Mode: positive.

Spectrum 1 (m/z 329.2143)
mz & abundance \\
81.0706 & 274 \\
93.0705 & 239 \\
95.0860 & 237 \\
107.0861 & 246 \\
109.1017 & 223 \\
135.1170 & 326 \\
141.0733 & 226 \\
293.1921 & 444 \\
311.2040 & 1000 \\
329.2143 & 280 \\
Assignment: Tentative composition C18H33O3S+. Estimated probability 0.76. Eluted at 5.7 min.
Peaks:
  81.0706 = C6H9+
  93.0705 = C7H9+
  95.0860 = C7H11+
  107.0861 = C8H11+
  109.1017 = C8H13+
  141.0733 = C8H13S+ loss of C10H20O3
  311.2040 = C18H31O2S+ loss of H2O
  329.2143 = precursor

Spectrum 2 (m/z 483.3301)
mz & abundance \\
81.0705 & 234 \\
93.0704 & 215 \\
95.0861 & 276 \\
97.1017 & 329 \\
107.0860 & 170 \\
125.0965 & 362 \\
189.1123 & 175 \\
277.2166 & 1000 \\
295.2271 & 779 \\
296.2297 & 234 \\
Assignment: By mass alone: 125.0965 C8H13O+, 107.0860 C8H11+, 97.1017 C7H13+, 95.0861 C7H11+, 93.0704 C7H9+, 81.0705 C6H9+. Tentative formulas, best first: C27H47O7+, score 0.21. Eluted at 5.5 min.

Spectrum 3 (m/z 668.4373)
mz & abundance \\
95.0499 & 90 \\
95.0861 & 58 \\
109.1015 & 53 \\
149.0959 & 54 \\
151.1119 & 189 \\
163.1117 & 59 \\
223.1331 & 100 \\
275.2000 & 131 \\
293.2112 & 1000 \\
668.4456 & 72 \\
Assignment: By mass alone: 151.1119 C10H15O+, 109.1015 C8H13+, 95.0861 C7H11+, 95.0499 C6H7O+. Eluted at 5.8 min.

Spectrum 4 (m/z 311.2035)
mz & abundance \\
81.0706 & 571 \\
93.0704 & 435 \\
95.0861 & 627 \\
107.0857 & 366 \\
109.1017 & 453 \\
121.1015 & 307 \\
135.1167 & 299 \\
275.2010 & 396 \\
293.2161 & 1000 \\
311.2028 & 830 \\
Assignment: By mass alone: 109.1017 C8H13+, 107.0857 C8H11+, 95.0861 C7H11+, 93.0704 C7H9+, 81.0706 C6H9+. Eluted at 5.9 min.

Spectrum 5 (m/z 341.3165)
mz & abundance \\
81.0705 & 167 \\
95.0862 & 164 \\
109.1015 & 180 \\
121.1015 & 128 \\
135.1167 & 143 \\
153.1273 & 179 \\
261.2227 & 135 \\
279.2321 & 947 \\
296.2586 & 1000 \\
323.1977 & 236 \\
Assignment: Losses from the precursor: C2H7N to 296.2586. By mass alone: 109.1015 C8H13+, 95.0862 C7H11+, 81.0705 C6H9+. Tentative formulas, best first: C20H41N2O2+, score 0.27. Eluted at 6.1 min.

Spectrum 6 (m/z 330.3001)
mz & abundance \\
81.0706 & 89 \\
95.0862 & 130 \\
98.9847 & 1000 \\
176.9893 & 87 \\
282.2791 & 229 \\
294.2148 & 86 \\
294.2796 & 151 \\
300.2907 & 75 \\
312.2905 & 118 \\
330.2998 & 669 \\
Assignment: Ion formula C19H40NO3+; adduct and structure open. Eluted at 5.4 min.

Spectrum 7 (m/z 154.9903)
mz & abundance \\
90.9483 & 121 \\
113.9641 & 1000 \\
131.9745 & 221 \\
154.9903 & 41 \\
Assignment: Reads as inorganic or metal-containing ion. Estimated probability 0.80. Eluted at 5.5 min.

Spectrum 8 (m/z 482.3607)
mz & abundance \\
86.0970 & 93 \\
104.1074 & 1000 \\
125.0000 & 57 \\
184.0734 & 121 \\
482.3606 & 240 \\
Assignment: Likely the lipid LPC O-16:0 (C24H52NO6P, [M+H]+). Estimated probability 0.84. Eluted at 6.1 min.
Peaks:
  86.0970 = C5H12N+
  104.1074 = C5H14NO+
  125.0000 = C2H6O4P+
  184.0734 = C5H15NO4P+
  482.3606 = precursor

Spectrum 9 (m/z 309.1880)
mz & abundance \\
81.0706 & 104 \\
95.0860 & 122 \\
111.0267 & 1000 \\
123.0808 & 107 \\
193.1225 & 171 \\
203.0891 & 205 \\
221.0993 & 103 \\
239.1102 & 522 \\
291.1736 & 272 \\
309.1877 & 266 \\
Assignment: Tentative formulas, best first: C18H29O2S+, score 0.92. If C18H29O2S+: peaks explained: 239.1102 C13H19O2S+, 221.0993 C13H17OS+, 193.1225 C12H17O2+, 123.0808 C8H11O+, 111.0267 C6H7S+, 95.0860 C7H11+, 81.0706 C6H9+. Eluted at 6.2 min.

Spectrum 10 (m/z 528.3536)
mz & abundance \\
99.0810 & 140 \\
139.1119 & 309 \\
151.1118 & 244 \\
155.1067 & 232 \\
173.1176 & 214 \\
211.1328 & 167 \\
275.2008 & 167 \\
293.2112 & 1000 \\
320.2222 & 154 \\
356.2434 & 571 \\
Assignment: Tentative formulas, best first: C28H50NO8+, score 0.88. Top candidate: [M+H]+ of C28H49NO8. If C28H50NO8+: main product ions: 356.2434 C19H34NO5+, 320.2222 C19H30NO3+, 293.2112 C18H29O3+, 275.2008 C18H27O2+, 211.1328 C12H19O3+, 173.1176 C9H17O3+, 155.1067 C9H15O2+, 151.1118 C10H15O+, 139.1119 C9H15O+, 99.0810 C6H11O+. Eluted at 5.6 min.

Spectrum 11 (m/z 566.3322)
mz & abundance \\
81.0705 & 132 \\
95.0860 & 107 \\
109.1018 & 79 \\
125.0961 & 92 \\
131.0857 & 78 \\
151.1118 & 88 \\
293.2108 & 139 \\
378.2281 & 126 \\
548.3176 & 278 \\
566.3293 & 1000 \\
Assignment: By mass alone: 151.1118 C10H15O+, 131.0857 C10H11+, 125.0961 C8H13O+, 109.1018 C8H13+, 95.0860 C7H11+, 81.0705 C6H9+. Eluted at 5.4 min.

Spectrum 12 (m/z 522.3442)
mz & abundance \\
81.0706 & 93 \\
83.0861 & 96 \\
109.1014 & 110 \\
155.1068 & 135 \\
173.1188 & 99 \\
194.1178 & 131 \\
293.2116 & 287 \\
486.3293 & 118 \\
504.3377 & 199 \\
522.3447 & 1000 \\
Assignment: By mass alone: 155.1068 C9H15O2+, 109.1014 C8H13+, 83.0861 C6H11+, 81.0706 C6H9+. Eluted at 5.5 min.

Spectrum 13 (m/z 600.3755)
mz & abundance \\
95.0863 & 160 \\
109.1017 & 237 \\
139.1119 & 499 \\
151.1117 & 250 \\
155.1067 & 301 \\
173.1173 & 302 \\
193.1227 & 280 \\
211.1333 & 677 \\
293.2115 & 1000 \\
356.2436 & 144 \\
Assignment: Tentative formulas, best first: C31H54NO10+, score 0.57. Top candidate: [M+H]+ of C31H53NO10. If C31H54NO10+: assigned ions: 356.2436 C19H34NO5+, 293.2115 C18H29O3+, 211.1333 C12H19O3+, 193.1227 C12H17O2+, 173.1173 C9H17O3+, 155.1067 C9H15O2+, 151.1117 C10H15O+, 139.1119 C9H15O+, 109.1017 C8H13+, 95.0863 C7H11+. Eluted at 5.4 min.

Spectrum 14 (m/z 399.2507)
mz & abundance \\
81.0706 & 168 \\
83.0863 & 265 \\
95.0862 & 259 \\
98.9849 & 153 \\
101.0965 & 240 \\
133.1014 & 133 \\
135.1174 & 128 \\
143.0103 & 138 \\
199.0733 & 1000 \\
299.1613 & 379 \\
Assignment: Likely Tri(butoxyethyl)phosphate, CCCCOCCOP(=O)(OCCOCCCC)OCCOCCCC or a close isomer (C18H39O7P, [M+H]+). Estimated probability 0.76. Eluted at 6.4 min.
Possible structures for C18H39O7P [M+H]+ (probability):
  Tri(butoxyethyl)phosphate, CCCCOCCOP(=O)(OCCOCCCC)OCCOCCCC: 0.48
  tris(6-hydroxyhexyl) phosphate, O=P(OCCCCCCO)(OCCCCCCO)OCCCCCCO: 0.07
  something else: 0.45
Peaks:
  81.0706 = C6H9+
  83.0863 = C6H11+
  95.0862 = C7H11+
  98.9849 = H4O4P+
  101.0965 = C6H13O+
  143.0103 = C2H8O5P+
  199.0733 = C6H16O5P+

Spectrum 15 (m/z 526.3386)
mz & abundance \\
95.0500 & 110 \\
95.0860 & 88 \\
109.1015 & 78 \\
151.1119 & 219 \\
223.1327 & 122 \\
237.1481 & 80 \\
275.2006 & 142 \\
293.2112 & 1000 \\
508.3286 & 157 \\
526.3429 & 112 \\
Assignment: By mass alone: 151.1119 C10H15O+, 109.1015 C8H13+, 95.0860 C7H11+, 95.0500 C6H7O+. Eluted at 5.4 min.

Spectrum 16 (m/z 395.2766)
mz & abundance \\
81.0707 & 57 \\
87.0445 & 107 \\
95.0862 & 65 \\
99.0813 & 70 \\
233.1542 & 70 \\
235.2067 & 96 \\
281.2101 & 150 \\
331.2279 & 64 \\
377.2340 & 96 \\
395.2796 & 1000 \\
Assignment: Tentative composition C21H40NaO5+. This ion alone may not settle the call. Estimated probability 0.63. Eluted at 6.1 min.
Peaks:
  81.0707 = C6H9+
  87.0445 = C4H7O2+
  95.0862 = C7H11+
  99.0813 = C6H11O+
  235.2067 = C16H27O+ loss of C5H13NaO4
  281.2101 = C15H30NaO3+ loss of C6H10O2
  395.2796 = precursor

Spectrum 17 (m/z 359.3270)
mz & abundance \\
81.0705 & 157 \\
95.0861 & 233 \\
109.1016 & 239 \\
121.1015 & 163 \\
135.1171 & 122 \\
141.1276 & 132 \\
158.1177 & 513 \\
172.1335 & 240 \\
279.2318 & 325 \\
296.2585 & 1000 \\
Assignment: Tentative composition C20H43N2O3+. Estimated probability 0.67. Eluted at 5.5 min.
Peaks:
  81.0705 = C6H9+
  95.0861 = C7H11+
  109.1016 = C8H13+
  141.1276 = C9H17O+
  158.1177 = C8H16NO2+
  172.1335 = C9H18NO2+ loss of C11H25NO
  296.2585 = C18H34NO2+ loss of C2H9NO

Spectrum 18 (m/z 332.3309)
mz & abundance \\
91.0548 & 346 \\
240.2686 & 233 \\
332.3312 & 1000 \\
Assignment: [M]+ of C23H42N: Benzyl-dimethyl-tetradecylammonium, CCCCCCCCCCCCCC[N+](C)(C)Cc1ccccc1, or an isomer much like it. Estimated probability 0.97. Eluted at 5.8 min.
Possible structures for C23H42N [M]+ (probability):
  Benzyl-dimethyl-tetradecylammonium, CCCCCCCCCCCCCC[N+](C)(C)Cc1ccccc1: 0.97
  something else: 0.03
Peaks:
  91.0548 = C7H7+
  240.2686 = C16H34N+ loss of C7H8
  332.3312 = precursor

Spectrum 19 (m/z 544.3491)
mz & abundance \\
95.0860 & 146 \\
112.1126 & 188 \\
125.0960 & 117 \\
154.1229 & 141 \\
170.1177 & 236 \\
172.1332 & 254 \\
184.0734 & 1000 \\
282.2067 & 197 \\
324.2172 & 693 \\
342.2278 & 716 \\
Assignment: By mass alone: 170.1177 C9H16NO2+, 154.1229 C9H16NO+, 125.0960 C8H13O+, 112.1126 C7H14N+, 95.0860 C7H11+. Eluted at 5.8 min.

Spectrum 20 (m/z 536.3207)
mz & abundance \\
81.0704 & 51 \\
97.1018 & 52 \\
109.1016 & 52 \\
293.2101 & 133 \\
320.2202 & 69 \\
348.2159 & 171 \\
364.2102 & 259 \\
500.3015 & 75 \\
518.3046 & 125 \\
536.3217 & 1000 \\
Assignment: Losses from the precursor: 2 H2O to 500.3015. By mass alone: 109.1016 C8H13+, 97.1018 C7H13+, 81.0704 C6H9+. Eluted at 5.6 min.

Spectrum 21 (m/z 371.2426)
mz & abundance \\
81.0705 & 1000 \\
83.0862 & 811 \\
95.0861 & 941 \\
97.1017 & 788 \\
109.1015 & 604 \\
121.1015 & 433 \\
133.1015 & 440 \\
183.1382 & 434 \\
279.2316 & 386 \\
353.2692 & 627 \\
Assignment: Tentative formulas, best first: C20H35O6+, score 0.70. Top candidate: [M+H]+ of C20H34O6. If C20H35O6+: assigned ions: 183.1382 C11H19O2+, 109.1015 C8H13+, 97.1017 C7H13+, 95.0861 C7H11+, 83.0862 C6H11+, 81.0705 C6H9+. Eluted at 6.2 min.

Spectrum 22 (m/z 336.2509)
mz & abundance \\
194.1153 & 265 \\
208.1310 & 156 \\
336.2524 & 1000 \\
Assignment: C18H35NNaO3+; most likely C18H35NO3 as [M+Na]+. No structure assigned. Estimated probability 0.74. Eluted at 5.5 min.
Possible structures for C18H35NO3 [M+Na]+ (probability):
  N-palmitoylglycine, CCCCCCCCCCCCCCCC(=O)NCC(=O)O: 0.23
  9-(nonanoylamino)nonanoic Acid, CCCCCCCCC(=O)NCCCCCCCCC(=O)O: 0.04
  something else: 0.73
Peaks:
  194.1153 = C9H17NNaO2+ loss of C9H18O
  208.1310 = C10H19NNaO2+ loss of C8H16O
  336.2524 = precursor

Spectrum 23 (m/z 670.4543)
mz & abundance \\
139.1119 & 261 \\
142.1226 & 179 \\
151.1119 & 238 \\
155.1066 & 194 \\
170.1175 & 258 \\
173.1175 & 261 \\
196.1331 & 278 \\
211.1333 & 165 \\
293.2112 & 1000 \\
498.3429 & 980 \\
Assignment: By mass alone: 173.1175 C9H17O3+, 151.1119 C10H15O+, 139.1119 C9H15O+. Eluted at 5.9 min.

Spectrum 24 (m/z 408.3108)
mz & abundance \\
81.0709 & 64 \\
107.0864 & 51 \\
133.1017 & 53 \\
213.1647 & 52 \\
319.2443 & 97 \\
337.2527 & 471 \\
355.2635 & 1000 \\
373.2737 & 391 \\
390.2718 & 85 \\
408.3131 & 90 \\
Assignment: [M+NH4]+ of C24H38O4; a weak lead is 7alpha-hydroxy-3-oxo-5beta-cholan-24-oate, CC(CCC(=O)O)C1CCC2C3C(O)CC4CC(=O)CCC4(C)C3CCC12C or something close to it. Estimated probability 0.67. Eluted at 5.8 min.
Possible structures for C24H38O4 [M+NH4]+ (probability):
  Apocholic acid, CC(CCC(=O)O)C1CCC2=C3CCC4CC(O)CCC4(C)C3CC(O)C21C: 0.30
  7alpha-hydroxy-3-oxo-5beta-cholan-24-oate, CC(CCC(=O)O)C1CCC2C3C(O)CC4CC(=O)CCC4(C)C3CCC12C: 0.12
  something else: 0.58
Peaks:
  81.0709 = C6H9+
  107.0864 = C8H11+
  213.1647 = C16H21+ loss of C8H21NO4
  337.2527 = C24H33O+ loss of H9NO3
  355.2635 = C24H35O2+ loss of 2 H2O + NH3
  373.2737 = C24H37O3+ loss of H2O + NH3
  408.3131 = precursor

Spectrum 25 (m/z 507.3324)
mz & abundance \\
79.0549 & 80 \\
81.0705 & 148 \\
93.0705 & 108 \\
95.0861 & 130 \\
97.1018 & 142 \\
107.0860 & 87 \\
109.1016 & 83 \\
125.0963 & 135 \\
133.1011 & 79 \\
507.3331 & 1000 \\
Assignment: Tentative formulas, best first: C29H47O7+, score 0.70; C30H43N4O3+, score 0.15. Top candidate: [M+H]+ of C29H46O7. If C29H47O7+: fragment formulas: 125.0963 C8H13O+, 109.1016 C8H13+, 107.0860 C8H11+, 97.1018 C7H13+, 95.0861 C7H11+, 93.0705 C7H9+, 81.0705 C6H9+, 79.0549 C6H7+. Eluted at 5.9 min.

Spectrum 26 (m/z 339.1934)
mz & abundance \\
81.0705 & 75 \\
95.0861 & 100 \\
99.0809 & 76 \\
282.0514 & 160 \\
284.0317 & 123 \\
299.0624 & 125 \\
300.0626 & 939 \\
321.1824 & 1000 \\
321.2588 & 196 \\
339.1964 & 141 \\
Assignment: C20H28NaO3+; most likely C20H28O3 as [M+Na]+. No structure assigned. Much of the strong signal is not assigned to this ion. Eluted at 5.9 min.

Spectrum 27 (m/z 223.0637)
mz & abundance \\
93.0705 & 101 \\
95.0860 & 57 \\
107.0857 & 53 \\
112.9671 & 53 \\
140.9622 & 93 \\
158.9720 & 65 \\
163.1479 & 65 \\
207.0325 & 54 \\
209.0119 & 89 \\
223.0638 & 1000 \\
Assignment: By mass alone: 107.0857 C8H11+, 95.0860 C7H11+, 93.0705 C7H9+. Eluted at 5.9 min.

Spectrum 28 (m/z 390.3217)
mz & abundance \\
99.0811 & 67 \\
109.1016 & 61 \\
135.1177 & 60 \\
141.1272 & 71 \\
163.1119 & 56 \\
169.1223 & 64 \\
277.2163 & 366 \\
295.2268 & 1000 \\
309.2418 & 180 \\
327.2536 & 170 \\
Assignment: Tentative composition C21H44NO5+. Estimated probability 0.67. Eluted at 5.7 min.
Peaks:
  99.0811 = C6H11O+
  109.1016 = C8H13+
  141.1272 = C9H17O+
  163.1119 = C11H15O+
  169.1223 = C10H17O2+
  277.2163 = C18H29O2+ loss of C3H15NO3
  295.2268 = C18H31O3+ loss of C3H13NO2
  327.2536 = C19H35O4+ loss of C2H9NO

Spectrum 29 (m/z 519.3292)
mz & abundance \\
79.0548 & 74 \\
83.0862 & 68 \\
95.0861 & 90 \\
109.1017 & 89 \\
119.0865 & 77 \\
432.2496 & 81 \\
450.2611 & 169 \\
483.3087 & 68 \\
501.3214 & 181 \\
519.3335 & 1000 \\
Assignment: Tentative composition C28H48NaO7+. Estimated probability 0.67. Eluted at 5.7 min.
Peaks:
  79.0548 = C6H7+
  83.0862 = C6H11+
  95.0861 = C7H11+
  109.1017 = C8H13+
  119.0865 = C9H11+
  432.2496 = C23H37NaO6+•
  450.2611 = C23H39NaO7+•
  501.3214 = C28H46NaO6+ loss of H2O
  519.3335 = precursor

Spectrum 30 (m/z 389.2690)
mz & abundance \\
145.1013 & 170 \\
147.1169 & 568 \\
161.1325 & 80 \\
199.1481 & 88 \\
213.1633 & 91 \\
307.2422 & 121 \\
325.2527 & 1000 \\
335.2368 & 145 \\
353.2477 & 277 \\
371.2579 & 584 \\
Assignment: C24H37O4+; most likely C24H36O4 as [M+H]+. No structure assigned. Estimated probability 0.87. Eluted at 5.6 min.
Possible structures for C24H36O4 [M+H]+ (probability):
  3,12-Diketocholanic acid, CC(CCC(=O)O)C1CCC2C3CCC4CC(=O)CCC4(C)C3CC(=O)C12C: 0.48
  7,12-Dioxo-5beta-cholan-24-oic acid, CC(CCC(=O)O)C1CCC2C3C(=O)CC4CCCCC4(C)C3CC(=O)C12C: 0.04
  CC(CCC(=O)O)C1CCC2C3CCC4CCCC(=O)C4(C)C3CC(=O)C12C: 0.04
  3,7-Diketocholanic acid, CC(CCC(=O)O)C1CCC2C3C(=O)CC4CC(=O)CCC4(C)C3CCC12C: 0.03
  something else: 0.41
Peaks:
  145.1013 = C11H13+
  161.1325 = C12H17+
  199.1481 = C15H19+ loss of C9H18O4
  307.2422 = C23H31+ loss of CH6O4
  325.2527 = C23H33O+ loss of CH2O2 + H2O
  353.2477 = C24H33O2+ loss of 2 H2O

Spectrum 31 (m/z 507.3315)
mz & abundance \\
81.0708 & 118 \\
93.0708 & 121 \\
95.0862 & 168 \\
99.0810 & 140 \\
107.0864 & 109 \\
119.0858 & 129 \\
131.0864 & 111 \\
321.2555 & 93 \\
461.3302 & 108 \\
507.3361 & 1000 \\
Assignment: Tentative composition C29H47O7+. Estimated probability 0.54. Eluted at 5.5 min.
Peaks:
  81.0708 = C6H9+
  93.0708 = C7H9+
  95.0862 = C7H11+
  99.0810 = C6H11O+
  107.0864 = C8H11+
  119.0858 = C9H11+
  131.0864 = C10H11+
  507.3361 = precursor

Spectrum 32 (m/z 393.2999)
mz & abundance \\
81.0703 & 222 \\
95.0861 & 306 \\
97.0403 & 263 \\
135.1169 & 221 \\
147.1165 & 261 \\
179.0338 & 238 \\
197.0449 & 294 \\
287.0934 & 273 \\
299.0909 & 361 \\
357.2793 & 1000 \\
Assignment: Likely Deoxycholic acid, CC(CCC(=O)O)C1CCC2C3CCC4CC(O)CCC4(C)C3CC(O)C12C or a close isomer (C24H40O4, [M+H]+). Likely class: Steroids and steroid derivatives. Estimated probability 0.82. Eluted at 5.7 min.
Possible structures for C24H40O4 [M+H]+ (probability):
  Deoxycholic acid, CC(CCC(=O)O)C1CCC2C3CCC4CC(O)CCC4(C)C3CC(O)C12C: 0.31
  Hyodeoxycholic acid, CC(CCC(=O)O)C1CCC2C3CC(O)C4CC(O)CCC4(C)C3CCC12C: 0.14
  11beta,12beta-Dihydroxy-5beta-cholan-24-oic Acid, CC(CCC(=O)O)C1CCC2C3CCC4CCCCC4(C)C3C(O)C(O)C12C: 0.07
  CC(CCC(=O)O)C1CCC2C1C(C)CC1C2C(O)CC2CC(O)CCC21C: 0.06
  CC(CCC(=O)O)C1CCC2C3CCC4CC(O)CCC4(C)C3C(O)CC12C: 0.06
  something else: 0.36
Peaks:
  81.0703 = C6H9+
  95.0861 = C7H11+
  357.2793 = C24H37O2+ loss of 2 H2O

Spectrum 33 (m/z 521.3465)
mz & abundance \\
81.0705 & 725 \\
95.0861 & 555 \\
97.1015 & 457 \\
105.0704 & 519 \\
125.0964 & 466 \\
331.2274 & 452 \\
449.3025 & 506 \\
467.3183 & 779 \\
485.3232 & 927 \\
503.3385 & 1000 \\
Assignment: Losses from the precursor: H2O to 503.3385. By mass alone: 125.0964 C8H13O+, 105.0704 C8H9+, 97.1015 C7H13+, 95.0861 C7H11+, 81.0705 C6H9+. Eluted at 5.9 min.

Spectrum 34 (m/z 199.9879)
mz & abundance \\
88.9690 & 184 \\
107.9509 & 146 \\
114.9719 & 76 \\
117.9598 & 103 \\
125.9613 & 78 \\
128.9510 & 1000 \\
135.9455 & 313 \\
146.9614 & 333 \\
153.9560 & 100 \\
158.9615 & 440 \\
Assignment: Reads as inorganic or metal-containing ion. Estimated probability 0.80. Eluted at 5.4 min.

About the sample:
Source: Mus musculus
Acquired on: Q Exactive
Sample: material: feces; health: healthy; treatment: iron-supplemented diet (0.6% Fe); extract: methanol-water (4:1); time: day 68; method: C18 reverse phase, ESI positive, Q Exactive, microflow
Study: 09182020 Mouse diet study microflow
Accession: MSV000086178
